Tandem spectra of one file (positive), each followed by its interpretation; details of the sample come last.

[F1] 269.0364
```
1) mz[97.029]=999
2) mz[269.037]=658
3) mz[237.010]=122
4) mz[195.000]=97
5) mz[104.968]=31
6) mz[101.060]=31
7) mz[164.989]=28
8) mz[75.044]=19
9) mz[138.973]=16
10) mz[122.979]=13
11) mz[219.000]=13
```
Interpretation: Mass differences fit CH4O to 237.010. Candidate ion formulas, none certain: C16H10ClO2+, score 0.55; C15H10O3P+, score 0.24. Observed at 51 s.

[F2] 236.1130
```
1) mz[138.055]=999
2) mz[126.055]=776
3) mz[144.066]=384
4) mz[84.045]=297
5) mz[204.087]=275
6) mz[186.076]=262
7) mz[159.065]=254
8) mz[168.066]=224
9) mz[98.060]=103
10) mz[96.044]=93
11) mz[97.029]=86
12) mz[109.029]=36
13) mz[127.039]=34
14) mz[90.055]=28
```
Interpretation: [M+H]+ of C9H17NO6; probably Methyl 2-acetamido-2-deoxy-glucopyranoside, COC1OC(CO)C(O)C(O)C1NC(C)=O or a near isomer. Class: Organooxygen compounds. Observed at 52 s.
Peaks:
84.045 C4H6NO+
96.044 C5H6NO+
97.029 C5H5O2+
98.060 C5H8NO+
126.055 C6H8NO2+
138.055 C7H8NO2+ (loss of C2H10O4)
144.066 C6H10NO3+ (loss of C3H8O3)
159.065 C7H11O4+ (loss of C2H7NO2)
168.066 C8H10NO3+ (loss of CH8O3)
186.076 C8H12NO4+ (loss of CH6O2)
204.087 C8H14NO5+ (loss of CH4O)
Chance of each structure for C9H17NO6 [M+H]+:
Methyl 2-acetamido-2-deoxy-glucopyranoside, COC1OC(CO)C(O)C(O)C1NC(C)=O, p=29%
COC1OC(CO)C(O)C(NC(C)=O)C1O, p=4%
COC1OC(C(O)CO)C(O)C1NC(C)=O, p=3%
something else, p=64%

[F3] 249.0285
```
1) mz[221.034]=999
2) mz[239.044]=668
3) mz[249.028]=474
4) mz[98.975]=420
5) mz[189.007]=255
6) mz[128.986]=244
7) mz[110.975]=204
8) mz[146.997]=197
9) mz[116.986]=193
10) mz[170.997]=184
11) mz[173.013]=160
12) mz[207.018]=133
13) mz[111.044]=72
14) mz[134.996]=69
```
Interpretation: Reads as calcium adduct ion (CaC7H13O7+). Observed at 54 s.

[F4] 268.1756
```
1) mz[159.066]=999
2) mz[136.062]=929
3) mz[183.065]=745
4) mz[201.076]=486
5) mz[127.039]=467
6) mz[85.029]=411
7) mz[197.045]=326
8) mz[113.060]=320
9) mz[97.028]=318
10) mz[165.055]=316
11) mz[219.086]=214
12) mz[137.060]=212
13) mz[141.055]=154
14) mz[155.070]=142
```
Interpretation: By mass alone: 136.062 C5H6N5+. Commonly read as 136.062 (protonated adenine), though other structures fit. Observed at 54 s.

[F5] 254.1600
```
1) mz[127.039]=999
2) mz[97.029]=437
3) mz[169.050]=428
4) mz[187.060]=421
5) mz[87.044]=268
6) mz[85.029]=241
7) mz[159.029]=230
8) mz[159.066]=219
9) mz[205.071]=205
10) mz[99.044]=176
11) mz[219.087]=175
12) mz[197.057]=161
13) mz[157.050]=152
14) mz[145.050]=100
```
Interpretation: No confident match or formula. Observed at 55 s.

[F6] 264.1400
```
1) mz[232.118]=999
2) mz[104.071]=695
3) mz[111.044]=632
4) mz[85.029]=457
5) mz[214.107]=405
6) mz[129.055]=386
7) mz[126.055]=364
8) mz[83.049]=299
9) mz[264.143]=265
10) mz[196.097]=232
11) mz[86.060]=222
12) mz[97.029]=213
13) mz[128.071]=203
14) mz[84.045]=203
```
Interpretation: By mass alone: 86.060 C4H8NO+, 84.045 C4H6NO+, 83.049 C5H7O+. Commonly read as 84.045 (glutamate or glutamine fragment), though other structures fit. Observed at 61 s.

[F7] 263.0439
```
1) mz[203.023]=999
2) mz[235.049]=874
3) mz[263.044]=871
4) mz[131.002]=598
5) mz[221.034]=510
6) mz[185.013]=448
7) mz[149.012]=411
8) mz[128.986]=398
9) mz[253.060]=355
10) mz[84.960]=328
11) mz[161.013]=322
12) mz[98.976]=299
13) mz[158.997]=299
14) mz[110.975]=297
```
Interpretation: Reads as metal adduct ion. Observed at 62 s.

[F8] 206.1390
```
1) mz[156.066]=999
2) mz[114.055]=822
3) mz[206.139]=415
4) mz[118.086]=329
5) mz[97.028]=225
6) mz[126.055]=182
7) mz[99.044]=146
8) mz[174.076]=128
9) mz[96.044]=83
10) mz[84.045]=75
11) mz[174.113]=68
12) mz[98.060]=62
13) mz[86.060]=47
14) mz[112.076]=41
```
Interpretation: Composition C9H20NO4+; not identified further. Much of the strong signal is not assigned to this ion. Observed at 62 s.

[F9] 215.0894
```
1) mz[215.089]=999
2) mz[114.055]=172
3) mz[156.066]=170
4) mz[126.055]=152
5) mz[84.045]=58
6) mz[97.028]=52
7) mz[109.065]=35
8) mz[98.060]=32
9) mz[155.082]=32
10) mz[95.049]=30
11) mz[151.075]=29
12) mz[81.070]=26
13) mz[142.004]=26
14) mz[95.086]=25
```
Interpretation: Best ion formula, uncertain: C8H16NaO5+. A better scan would help confirm this. Observed at 63 s.

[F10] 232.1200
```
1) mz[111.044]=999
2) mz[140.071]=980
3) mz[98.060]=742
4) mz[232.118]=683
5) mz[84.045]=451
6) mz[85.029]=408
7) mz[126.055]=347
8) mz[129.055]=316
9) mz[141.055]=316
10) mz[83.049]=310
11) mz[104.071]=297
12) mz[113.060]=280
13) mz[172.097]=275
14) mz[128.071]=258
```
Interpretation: By mass alone: 141.055 C7H9O3+, 140.071 C7H10NO2+, 126.055 C6H8NO2+, 113.060 C6H9O2+, 111.044 C6H7O2+, 104.071 C4H10NO2+, 98.060 C5H8NO+, 85.029 C4H5O2+, 84.045 C4H6NO+, 83.049 C5H7O+. Commonly read as 84.045 (glutamate or glutamine fragment), though other structures fit. Observed at 63 s.

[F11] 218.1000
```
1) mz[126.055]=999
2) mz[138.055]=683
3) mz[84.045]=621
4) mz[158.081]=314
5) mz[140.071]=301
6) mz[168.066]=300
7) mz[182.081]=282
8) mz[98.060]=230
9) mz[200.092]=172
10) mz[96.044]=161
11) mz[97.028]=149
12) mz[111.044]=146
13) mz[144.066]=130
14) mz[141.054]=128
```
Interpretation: Likely formula C9H15NO5 ([M+H]+, ion C9H16NO5+). Observed at 68 s.
Peaks:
84.045 C4H6NO+
96.044 C5H6NO+
97.028 C5H5O2+
98.060 C5H8NO+
111.044 C6H7O2+
126.055 C6H8NO2+ (loss of C3H8O3)
138.055 C7H8NO2+ (loss of C2H8O3)
140.071 C7H10NO2+ (loss of C2H6O3)
141.054 C7H9O3+ (loss of C2H7NO2)
144.066 C6H10NO3+ (loss of C3H6O2)
158.081 C7H12NO3+ (loss of C2H4O2)
168.066 C8H10NO3+ (loss of CH6O2)
182.081 C9H12NO3+ (loss of 2 H2O)
200.092 C9H14NO4+ (loss of H2O)

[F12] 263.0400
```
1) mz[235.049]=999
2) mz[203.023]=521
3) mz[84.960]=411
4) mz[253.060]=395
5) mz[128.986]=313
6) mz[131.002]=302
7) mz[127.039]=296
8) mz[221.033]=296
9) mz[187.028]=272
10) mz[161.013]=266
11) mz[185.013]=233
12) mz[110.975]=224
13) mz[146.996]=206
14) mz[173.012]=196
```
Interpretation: By mass alone: 127.039 C6H7O3+. Observed at 68 s.

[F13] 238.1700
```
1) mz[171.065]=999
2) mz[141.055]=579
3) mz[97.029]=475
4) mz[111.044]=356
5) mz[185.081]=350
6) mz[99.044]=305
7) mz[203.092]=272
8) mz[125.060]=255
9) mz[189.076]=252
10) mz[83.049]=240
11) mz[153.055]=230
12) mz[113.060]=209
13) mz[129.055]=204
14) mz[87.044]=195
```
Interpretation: No annotation. Observed at 72 s.

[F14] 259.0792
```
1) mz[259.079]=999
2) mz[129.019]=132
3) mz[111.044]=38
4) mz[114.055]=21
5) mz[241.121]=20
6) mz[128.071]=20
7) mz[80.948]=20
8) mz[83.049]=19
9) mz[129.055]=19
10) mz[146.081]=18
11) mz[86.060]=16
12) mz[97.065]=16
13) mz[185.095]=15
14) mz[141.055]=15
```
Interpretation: Best ion formula, uncertain: C9H16NaO7+. Another ion of the same compound would help confirm this. Observed at 74 s.
Peaks:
83.049 C5H7O+
97.065 C6H9O+
111.044 C6H7O2+
129.019 C5H5O4+
129.055 C6H9O3+
141.055 C7H9O3+
259.079 precursor

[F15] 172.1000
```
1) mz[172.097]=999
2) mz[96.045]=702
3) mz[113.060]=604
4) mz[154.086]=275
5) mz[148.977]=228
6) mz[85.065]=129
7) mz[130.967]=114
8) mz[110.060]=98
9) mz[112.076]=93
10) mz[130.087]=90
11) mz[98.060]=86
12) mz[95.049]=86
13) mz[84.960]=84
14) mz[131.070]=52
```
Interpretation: No annotation. Observed at 75 s.

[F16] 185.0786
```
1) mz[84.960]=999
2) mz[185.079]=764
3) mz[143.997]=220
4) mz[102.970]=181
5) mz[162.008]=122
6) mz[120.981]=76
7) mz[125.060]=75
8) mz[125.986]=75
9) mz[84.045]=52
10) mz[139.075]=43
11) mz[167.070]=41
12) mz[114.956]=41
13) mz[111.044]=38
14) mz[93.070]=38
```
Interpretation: Best ion formula, uncertain: C7H14NaO4+. The call may need more than this one scan. Much of the strong signal is not assigned to this ion. Observed at 76 s.

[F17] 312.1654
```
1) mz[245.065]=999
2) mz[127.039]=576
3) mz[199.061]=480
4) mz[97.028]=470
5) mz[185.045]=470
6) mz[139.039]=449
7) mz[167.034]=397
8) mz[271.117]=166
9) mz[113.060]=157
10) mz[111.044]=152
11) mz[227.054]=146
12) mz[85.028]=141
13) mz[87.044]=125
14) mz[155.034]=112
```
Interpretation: Composition C12H26NO8+; not identified further. Another ion of the same compound would help confirm this. Observed at 77 s.
Peaks:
85.028 C4H5O2+
87.044 C4H7O2+
97.028 C5H5O2+
111.044 C6H7O2+
113.060 C6H9O2+
127.039 C6H7O3+
139.039 C7H7O3+
155.034 C7H7O4+
167.034 C8H7O4+
199.061 C9H11O5+

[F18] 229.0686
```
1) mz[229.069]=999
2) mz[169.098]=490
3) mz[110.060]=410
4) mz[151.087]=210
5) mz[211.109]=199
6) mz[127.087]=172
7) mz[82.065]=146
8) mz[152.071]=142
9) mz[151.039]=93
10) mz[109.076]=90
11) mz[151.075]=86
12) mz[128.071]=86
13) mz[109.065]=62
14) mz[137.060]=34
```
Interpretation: Best ion formula, uncertain: C8H14NaO6+. Much of the strong signal is not assigned to this ion. Observed at 82 s.

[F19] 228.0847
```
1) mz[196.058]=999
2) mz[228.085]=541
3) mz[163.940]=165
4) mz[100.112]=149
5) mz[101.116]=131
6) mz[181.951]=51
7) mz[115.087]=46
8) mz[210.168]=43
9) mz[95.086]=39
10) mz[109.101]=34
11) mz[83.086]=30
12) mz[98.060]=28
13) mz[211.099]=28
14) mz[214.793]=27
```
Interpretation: Likely formula C8H15NO5 ([M+Na]+, ion C8H15NNaO5+). Observed at 85 s.
Peaks:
100.112 C6H14N+
196.058 C7H11NNaO4+ (loss of CH4O)
228.085 precursor
Chance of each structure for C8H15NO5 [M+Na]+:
COC1OC(CO)C(O)C1NC(C)=O, p=5%
N-(4,5-dihydroxy-6-methoxyoxan-3-yl)acetamide, COC1OCC(NC(C)=O)C(O)C1O, p=5%
something else, p=90%

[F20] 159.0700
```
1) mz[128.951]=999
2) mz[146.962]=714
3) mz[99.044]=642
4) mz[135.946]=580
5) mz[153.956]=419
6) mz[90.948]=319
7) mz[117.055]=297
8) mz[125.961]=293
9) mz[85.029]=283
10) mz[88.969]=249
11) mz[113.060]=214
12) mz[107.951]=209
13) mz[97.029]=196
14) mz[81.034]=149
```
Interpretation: Reads as inorganic or metal-containing ion. A better scan would help confirm this. Observed at 85 s.

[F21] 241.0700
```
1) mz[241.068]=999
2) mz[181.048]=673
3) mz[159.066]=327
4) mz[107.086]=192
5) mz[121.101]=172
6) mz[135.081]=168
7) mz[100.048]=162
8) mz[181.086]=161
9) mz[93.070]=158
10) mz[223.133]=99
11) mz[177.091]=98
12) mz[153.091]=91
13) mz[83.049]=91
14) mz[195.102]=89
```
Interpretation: [M+Na]+ of C9H14O6; probably triacetin, CC(=O)OCC(COC(C)=O)OC(C)=O or a near isomer. Observed at 86 s.
Peaks:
83.049 C5H7O+
93.070 C7H9+
159.066 C7H11O4+ (loss of C2H3NaO2)
181.048 C7H10NaO4+ (loss of C2H4O2)
241.068 precursor
Chance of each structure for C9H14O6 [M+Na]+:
triacetin, CC(=O)OCC(COC(C)=O)OC(C)=O, p=33%
something else, p=67%

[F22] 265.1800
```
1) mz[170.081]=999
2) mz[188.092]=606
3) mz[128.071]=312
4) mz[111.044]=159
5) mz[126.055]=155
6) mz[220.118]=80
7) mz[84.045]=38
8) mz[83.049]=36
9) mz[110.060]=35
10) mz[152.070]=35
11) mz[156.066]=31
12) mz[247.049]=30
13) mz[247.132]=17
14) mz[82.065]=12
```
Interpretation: By mass alone: 111.044 C6H7O2+. Observed at 86 s.

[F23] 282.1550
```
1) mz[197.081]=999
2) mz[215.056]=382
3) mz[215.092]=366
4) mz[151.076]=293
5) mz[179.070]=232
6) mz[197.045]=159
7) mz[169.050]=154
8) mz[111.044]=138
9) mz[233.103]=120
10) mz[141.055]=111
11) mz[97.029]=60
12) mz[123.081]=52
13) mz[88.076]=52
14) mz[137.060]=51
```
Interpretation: Best ion formula, uncertain: C11H24NO7+. Observed at 92 s.
Peaks:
97.029 C5H5O2+
111.044 C6H7O2+
123.081 C8H11O+
137.060 C8H9O2+
141.055 C7H9O3+
151.076 C9H11O2+
169.050 C8H9O4+
179.070 C10H11O3+
197.081 C10H13O4+ (loss of CH11NO3)
215.092 C10H15O5+ (loss of CH9NO2)
233.103 C10H17O6+ (loss of CH7NO)

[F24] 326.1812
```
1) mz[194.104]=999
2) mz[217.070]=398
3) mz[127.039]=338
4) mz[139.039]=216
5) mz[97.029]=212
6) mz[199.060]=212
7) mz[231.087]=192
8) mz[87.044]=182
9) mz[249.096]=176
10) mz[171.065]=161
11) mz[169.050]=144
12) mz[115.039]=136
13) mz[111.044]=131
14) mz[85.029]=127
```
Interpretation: Best ion formula, uncertain: C13H28NO8+. Another ion of the same compound would help confirm this. Observed at 96 s.
Peaks:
85.029 C4H5O2+
87.044 C4H7O2+
97.029 C5H5O2+
111.044 C6H7O2+
115.039 C5H7O3+
127.039 C6H7O3+
139.039 C7H7O3+
169.050 C8H9O4+
171.065 C8H11O4+
231.087 C10H15O6+ (loss of C3H13NO2)
249.096 C10H17O7+ (loss of C3H11NO)

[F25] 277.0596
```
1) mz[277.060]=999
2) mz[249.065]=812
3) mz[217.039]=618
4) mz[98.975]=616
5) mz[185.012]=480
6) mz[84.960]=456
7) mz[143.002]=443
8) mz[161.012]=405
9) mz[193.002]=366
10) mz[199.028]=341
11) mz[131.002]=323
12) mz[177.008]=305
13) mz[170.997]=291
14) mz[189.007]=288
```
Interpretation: Reads as calcium adduct ion (CaC9H17O7+). Observed at 98 s.

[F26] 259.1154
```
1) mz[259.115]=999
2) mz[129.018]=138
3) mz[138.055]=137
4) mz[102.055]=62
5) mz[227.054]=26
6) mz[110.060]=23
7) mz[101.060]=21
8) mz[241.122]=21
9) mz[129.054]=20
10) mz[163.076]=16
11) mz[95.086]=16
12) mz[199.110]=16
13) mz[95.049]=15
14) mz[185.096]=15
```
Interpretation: Best ion formula, uncertain: C10H20NaO6+. Another ion of the same compound would help confirm this. Observed at 104 s.

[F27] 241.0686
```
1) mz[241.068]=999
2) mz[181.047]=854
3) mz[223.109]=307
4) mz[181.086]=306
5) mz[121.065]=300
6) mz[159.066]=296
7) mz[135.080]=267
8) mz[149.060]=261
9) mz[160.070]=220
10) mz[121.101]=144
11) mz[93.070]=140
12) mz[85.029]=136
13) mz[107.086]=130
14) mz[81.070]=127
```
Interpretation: Best ion formula, uncertain: C9H14NaO6+. Observed at 110 s.
Peaks:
81.070 C6H9+
85.029 C4H5O2+
93.070 C7H9+
121.065 C8H9O+
149.060 C9H9O2+ (loss of H5NaO4)
159.066 C7H11O4+ (loss of C2H3NaO2)
181.047 C7H10NaO4+ (loss of C2H4O2)
241.068 precursor
Chance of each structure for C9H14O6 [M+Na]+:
triacetin, CC(=O)OCC(COC(C)=O)OC(C)=O, p=21%
3-acetyloxy-2-(acetyloxymethyl)-2-methylpropanoic acid, CC(=O)OCC(C)(COC(C)=O)C(=O)O, p=5%
something else, p=74%

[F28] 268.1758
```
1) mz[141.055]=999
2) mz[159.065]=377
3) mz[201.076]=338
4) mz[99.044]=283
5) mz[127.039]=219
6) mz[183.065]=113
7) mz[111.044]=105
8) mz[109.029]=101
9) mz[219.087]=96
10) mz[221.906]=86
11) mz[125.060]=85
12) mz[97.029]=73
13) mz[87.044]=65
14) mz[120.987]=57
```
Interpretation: Likely formula C11H22O6 ([M+NH4]+, ion C11H26NO6+). A better scan would help confirm this. Observed at 120 s.
Peaks:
87.044 C4H7O2+
97.029 C5H5O2+
99.044 C5H7O2+
109.029 C6H5O2+
111.044 C6H7O2+
125.060 C7H9O2+
127.039 C6H7O3+
141.055 C7H9O3+
Chance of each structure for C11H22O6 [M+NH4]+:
COC1C(CO)OC(OC(C)C)C(OC)C1O (in silico), p=7%
2-(hydroxymethyl)-4,5-dimethoxy-6-propan-2-yloxyoxan-3-ol, COC1C(OC(C)C)OC(CO)C(O)C1OC, p=4%
something else, p=89%

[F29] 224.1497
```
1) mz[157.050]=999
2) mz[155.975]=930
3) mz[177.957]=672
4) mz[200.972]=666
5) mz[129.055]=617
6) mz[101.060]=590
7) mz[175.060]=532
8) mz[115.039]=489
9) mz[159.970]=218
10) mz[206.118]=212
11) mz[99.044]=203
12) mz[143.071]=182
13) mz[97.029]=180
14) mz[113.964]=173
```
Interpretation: Reads as inorganic or metal-containing ion. A better scan would help confirm this. Observed at 126 s.

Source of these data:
Source given for the study: environmental samples
Acquired on: Q Exactive
Sample: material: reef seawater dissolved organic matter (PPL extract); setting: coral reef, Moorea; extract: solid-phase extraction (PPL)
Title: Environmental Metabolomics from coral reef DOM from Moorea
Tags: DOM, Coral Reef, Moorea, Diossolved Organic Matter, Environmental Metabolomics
